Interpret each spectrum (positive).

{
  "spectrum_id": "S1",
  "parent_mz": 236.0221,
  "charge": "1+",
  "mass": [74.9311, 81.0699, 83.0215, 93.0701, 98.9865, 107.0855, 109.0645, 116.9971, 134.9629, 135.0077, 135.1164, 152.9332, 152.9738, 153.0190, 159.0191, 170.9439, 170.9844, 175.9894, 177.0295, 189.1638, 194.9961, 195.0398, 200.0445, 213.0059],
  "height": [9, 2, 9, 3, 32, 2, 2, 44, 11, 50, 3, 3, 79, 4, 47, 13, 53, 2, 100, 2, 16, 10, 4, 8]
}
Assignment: Probably not a sample metabolite as such: calcium adduct ion, CaC7H8N4O3+. Confidence 0.57. RT = 5.2 min

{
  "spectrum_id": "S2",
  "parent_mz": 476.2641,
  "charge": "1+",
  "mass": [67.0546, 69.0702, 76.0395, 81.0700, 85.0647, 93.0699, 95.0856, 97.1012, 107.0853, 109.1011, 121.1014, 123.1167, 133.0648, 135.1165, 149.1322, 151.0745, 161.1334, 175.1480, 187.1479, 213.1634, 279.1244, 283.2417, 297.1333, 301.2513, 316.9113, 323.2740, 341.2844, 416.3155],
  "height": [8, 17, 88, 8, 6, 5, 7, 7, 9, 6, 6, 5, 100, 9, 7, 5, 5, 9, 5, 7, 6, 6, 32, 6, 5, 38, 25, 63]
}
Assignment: Fragments with one fitting formula: 149.1322 C11H17+, 135.1165 C10H15+, 123.1167 C9H15+, 121.1014 C9H13+, 109.1011 C8H13+, 107.0853 C8H11+, 97.1012 C7H13+, 95.0856 C7H11+, 85.0647 C5H9O+, 81.0700 C6H9+, 76.0395 C2H6NO2+, 69.0702 C5H9+, 67.0546 C5H7+. RT = 5.2 min

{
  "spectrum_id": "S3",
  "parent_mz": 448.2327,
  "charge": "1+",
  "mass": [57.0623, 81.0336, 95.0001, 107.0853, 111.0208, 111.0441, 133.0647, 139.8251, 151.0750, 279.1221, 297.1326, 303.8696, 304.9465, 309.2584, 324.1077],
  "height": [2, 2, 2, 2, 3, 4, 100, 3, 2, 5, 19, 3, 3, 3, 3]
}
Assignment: Likely formula C24H30O7 ([M+NH4]+, ion C24H34NO7+). Likely class: Benzene and substituted derivatives. Confidence 0.88. RT = 5.2 min.
Fragment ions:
- m/z 297.1326 C15H21O6+
- m/z 279.1221 C15H19O5+
- m/z 133.0647 C9H9O+

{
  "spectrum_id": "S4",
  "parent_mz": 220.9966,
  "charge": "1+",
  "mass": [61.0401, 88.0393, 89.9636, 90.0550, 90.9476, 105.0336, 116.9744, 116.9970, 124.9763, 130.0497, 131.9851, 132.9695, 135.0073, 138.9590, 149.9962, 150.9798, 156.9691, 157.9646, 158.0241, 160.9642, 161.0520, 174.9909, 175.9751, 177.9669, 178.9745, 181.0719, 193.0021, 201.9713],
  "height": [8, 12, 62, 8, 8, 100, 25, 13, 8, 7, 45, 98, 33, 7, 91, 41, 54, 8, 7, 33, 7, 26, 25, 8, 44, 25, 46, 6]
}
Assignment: Probably not a sample metabolite as such: iron adduct ion, FeC3H9N4O4+. This scan alone may not settle the call. Confidence 0.82. RT = 5.2 min

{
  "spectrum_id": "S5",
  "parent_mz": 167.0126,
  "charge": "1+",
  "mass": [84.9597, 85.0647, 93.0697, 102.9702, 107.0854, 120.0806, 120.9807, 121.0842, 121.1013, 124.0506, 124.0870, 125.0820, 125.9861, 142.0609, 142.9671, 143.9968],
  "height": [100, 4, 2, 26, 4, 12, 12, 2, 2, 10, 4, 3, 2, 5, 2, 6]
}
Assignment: Likely inorganic or metal-containing ion. This scan alone may not settle the call. Confidence 0.78. RT = 5.3 min

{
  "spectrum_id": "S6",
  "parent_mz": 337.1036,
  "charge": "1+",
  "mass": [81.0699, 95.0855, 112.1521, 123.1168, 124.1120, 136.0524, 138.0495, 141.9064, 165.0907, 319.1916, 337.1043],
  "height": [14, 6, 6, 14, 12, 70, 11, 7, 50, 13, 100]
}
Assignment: Likely Diethylene glycol dibenzoate, O=C(OCCOCCOC(=O)c1ccccc1)c1ccccc1 (C18H18O5, [M+Na]+). This ion alone may not settle the call. Confidence 0.73. RT = 5.3 min.
Fragment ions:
- m/z 337.1043 C18H18NaO5+ (precursor)
- m/z 165.0907 C10H13O2+
- m/z 136.0524 C8H8O2+•
- m/z 95.0855 C7H11+
- m/z 81.0699 C6H9+

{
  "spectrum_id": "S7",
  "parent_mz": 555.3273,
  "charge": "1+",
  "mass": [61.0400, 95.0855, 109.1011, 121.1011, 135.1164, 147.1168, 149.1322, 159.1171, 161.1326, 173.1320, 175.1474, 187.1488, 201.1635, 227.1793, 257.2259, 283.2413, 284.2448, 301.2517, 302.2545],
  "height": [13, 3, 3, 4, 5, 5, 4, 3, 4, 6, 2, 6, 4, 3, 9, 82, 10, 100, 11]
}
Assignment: Likely formula C28H43NO9 ([M+NH4]+, ion C28H47N2O9+). Confidence 0.73. RT = 5.3 min.
Structure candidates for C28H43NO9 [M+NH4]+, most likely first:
- 13% CC(=O)C1CCC2C3CCC4CC(OC(=O)NC5OC(C(=O)O)C(O)C(O)C5O)CCC4(C)C3CCC12C (in silico)
- 87% not listed
Fragment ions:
- m/z 301.2517 C21H33O+
- m/z 283.2413 C21H31+
- m/z 257.2259 C19H29+
- m/z 201.1635 C15H21+
- m/z 187.1488 C14H19+
- m/z 173.1320 C13H17+
- m/z 161.1326 C12H17+
- m/z 147.1168 C11H15+
- m/z 135.1164 C10H15+

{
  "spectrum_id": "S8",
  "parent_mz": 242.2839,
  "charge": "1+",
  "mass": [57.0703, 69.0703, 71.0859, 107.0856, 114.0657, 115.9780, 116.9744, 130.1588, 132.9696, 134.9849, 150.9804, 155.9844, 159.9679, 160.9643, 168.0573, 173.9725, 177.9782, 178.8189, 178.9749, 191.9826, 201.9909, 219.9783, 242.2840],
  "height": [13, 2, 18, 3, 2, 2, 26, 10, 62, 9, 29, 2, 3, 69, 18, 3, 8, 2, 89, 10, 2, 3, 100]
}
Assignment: Composition C16H36N+; not identified further. Some main peaks are unassigned, so the spectrum may be mixed. RT = 5.3 min

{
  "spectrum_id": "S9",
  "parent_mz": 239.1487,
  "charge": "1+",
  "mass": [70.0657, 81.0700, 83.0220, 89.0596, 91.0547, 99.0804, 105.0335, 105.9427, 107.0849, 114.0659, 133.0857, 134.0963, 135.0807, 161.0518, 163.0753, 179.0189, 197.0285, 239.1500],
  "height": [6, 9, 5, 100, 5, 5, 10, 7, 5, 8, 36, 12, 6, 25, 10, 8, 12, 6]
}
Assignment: Tentatively pentaethylene glycol, OCCOCCOCCOCCOCCO (C10H22O6, [M+H]+). Confidence 0.58. RT = 5.3 min.
Structure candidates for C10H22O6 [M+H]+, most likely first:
- 58% pentaethylene glycol, OCCOCCOCCOCCOCCO
- 42% not listed
Fragment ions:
- m/z 239.1500 C10H23O6+ (precursor)
- m/z 135.0807 C9H11O+
- m/z 133.0857 C6H13O3+
- m/z 107.0849 C8H11+
- m/z 105.0335 C7H5O+
- m/z 99.0804 C6H11O+
- m/z 91.0547 C7H7+
- m/z 89.0596 C4H9O2+
- m/z 81.0700 C6H9+

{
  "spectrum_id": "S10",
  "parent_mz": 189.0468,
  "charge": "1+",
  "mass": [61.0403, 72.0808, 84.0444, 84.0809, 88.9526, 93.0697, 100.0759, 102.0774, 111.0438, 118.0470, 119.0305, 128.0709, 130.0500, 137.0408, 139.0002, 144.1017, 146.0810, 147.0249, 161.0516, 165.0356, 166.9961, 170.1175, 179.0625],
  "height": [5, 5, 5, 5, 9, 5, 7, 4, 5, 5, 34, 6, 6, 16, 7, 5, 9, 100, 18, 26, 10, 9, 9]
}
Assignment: Losses from the precursor: CO to 161.0516. Fragments with one fitting formula: 130.0500 C5H8NO3+, 128.0709 C6H10NO2+, 111.0438 C6H7O2+. RT = 5.3 min

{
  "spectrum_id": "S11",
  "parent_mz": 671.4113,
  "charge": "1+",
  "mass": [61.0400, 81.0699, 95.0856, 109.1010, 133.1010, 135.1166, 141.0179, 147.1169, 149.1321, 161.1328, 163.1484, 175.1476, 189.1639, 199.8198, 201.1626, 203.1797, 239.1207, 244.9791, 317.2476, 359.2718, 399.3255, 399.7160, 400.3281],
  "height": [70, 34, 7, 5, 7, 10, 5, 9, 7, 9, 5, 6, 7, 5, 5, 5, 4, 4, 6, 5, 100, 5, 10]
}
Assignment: Formula candidates: C34H59N2O11+ 0.14. Fragments with one fitting formula: 161.1328 C12H17+, 149.1321 C11H17+, 147.1169 C11H15+, 135.1166 C10H15+, 133.1010 C10H13+, 109.1010 C8H13+, 95.0856 C7H11+, 81.0699 C6H9+. RT = 5.3 min

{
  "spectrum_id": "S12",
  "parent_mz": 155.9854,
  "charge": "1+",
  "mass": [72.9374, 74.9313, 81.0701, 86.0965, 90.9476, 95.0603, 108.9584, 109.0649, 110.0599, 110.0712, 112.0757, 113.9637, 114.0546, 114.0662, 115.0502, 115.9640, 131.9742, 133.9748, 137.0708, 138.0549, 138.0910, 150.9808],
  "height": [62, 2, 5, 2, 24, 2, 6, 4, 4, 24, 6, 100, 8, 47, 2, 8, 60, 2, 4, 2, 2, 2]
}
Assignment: Probably not a sample metabolite as such: iron adduct ion, FeC3H6N3O+. Confidence 0.97. RT = 5.3 min

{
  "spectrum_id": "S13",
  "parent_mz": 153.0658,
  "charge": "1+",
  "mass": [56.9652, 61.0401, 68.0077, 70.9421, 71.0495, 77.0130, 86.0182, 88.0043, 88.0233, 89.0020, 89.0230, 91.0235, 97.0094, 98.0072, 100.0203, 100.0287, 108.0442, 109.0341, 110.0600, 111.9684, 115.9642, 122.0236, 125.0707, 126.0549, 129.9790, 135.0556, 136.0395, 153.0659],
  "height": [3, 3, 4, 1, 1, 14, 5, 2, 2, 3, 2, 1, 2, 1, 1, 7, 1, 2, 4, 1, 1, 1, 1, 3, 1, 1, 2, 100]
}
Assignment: Likely N1-Methyl-2-pyridone-5-carboxamide, Cn1cc(C(N)=O)ccc1=O (C7H8N2O2, [M+H]+). Confidence 0.85. RT = 5.3 min.
Structure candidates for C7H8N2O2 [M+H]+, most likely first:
- 85% N1-Methyl-2-pyridone-5-carboxamide, Cn1cc(C(N)=O)ccc1=O
- 15% not listed
Fragment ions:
- m/z 153.0659 C7H9N2O2+ (precursor)
- m/z 136.0395 C7H6NO2+ loss of NH3
- m/z 135.0556 C7H7N2O+ loss of H2O
- m/z 126.0549 C6H8NO2+ loss of HCN
- m/z 125.0707 C6H9N2O+ loss of CO
- m/z 122.0236 C6H4NO2+ loss of CH5N
- m/z 110.0600 C6H8NO+ loss of HNCO
- m/z 108.0442 C6H6NO+ loss of CH3NO
- m/z 77.0130 C4HN2+ loss of C3H8O2
- m/z 71.0495 C4H7O+ loss of C3H2N2O

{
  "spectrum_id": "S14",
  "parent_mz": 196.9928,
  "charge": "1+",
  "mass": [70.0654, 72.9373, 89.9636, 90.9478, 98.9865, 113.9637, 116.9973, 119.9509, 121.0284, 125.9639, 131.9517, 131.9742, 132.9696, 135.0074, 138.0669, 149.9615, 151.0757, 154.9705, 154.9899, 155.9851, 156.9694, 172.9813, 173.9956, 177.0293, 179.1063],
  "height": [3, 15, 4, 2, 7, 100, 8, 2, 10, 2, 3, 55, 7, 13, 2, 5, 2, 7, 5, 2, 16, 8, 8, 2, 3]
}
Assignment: Likely inorganic or metal-containing ion. Confidence 0.80. RT = 5.3 min

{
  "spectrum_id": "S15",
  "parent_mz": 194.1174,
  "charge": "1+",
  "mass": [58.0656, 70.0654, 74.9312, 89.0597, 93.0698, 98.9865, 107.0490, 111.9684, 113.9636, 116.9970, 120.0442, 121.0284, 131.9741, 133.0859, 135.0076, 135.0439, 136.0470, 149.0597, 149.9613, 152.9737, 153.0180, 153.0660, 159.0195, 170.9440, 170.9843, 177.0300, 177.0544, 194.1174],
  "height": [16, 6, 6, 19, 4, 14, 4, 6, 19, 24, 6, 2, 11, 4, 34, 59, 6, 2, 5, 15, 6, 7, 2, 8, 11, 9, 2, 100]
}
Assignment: Likely formula C11H15NO2 ([M+H]+, ion C11H16NO2+). RT = 5.3 min

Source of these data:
Species: Homo sapiens
MS platform: Q Exactive
Study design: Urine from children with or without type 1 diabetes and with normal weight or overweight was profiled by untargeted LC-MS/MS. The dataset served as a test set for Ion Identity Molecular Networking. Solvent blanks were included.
Material: urine
Method: C18 RP-UHPLC, positive mode, Q Exactive
Study: IIN - Seed Urine Data
